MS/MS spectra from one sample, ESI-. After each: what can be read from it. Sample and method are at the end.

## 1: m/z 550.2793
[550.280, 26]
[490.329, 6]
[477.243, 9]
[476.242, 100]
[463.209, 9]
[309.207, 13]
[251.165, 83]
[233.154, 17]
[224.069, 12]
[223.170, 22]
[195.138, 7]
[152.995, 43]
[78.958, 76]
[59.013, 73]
Tentative composition C25H45NO10P-. Energy setting: 27.5.
Peak assignments: 223.170: C14H23O2- | 233.154: C15H21O2- | 251.165: C15H23O3- | 476.242: C22H39NO8P- (loss of C3H6O2) | 550.280: precursor

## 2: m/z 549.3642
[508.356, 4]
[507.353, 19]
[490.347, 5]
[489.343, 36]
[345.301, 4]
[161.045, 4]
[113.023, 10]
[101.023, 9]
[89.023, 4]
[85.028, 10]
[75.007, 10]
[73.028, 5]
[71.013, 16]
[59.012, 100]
Tentative composition C28H53O10-. This spectrum alone may not be enough to confirm it. Energy setting: 27.5.

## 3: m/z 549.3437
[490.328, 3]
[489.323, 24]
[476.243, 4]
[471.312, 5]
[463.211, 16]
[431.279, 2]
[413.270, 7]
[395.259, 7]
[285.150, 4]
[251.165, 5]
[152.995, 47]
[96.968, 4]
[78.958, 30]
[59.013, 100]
The ion is C31H49O8-. Energy setting: 27.5.

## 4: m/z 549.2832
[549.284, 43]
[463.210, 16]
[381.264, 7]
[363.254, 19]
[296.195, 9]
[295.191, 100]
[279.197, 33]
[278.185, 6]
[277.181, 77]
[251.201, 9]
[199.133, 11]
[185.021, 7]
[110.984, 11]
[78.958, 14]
Formula: undetermined. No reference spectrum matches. Energy setting: 27.5.

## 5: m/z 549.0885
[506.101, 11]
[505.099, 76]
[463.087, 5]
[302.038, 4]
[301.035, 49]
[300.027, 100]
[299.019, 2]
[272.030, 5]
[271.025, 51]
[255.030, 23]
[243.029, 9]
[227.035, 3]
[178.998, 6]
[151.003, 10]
Likely formula C24H22O15 ([M-H]-, ion C24H21O15-). Energy setting: 27.5.

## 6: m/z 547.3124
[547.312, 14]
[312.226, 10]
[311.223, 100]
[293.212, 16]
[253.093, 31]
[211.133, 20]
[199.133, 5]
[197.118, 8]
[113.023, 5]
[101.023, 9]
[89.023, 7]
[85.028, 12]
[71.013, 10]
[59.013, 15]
Likely formula C27H48O11 ([M-H]-, ion C27H47O11-). Energy setting: 27.5.
Peak assignments: 253.093: C9H17O8- | 293.212: C18H29O3- | 311.223: C18H31O4- | 547.312: precursor

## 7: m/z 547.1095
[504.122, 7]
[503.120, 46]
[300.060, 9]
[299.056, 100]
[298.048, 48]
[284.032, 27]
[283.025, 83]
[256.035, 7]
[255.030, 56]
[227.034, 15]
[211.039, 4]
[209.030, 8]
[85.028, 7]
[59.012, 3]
Likely formula C25H24O14 ([M-H]-, ion C25H23O14-). Energy setting: 27.5.

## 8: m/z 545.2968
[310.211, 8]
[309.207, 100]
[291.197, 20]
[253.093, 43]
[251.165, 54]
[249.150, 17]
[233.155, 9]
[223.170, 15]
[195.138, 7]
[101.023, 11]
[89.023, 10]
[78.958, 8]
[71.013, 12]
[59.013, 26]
Likely formula C27H46O11 ([M-H]-, ion C27H45O11-). Energy setting: 27.5.
Peak assignments: 223.170: C14H23O2- | 233.155: C15H21O2- | 249.150: C15H21O3- | 251.165: C15H23O3- | 253.093: C9H17O8- | 291.197: C18H27O3- | 309.207: C18H29O4-

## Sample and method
Organism listed for the study: Cucurbita moschata
MS platform: Q Exactive
Project: Reference metabolome of Cucurbita moschata, several tissues, redundant spectra removed
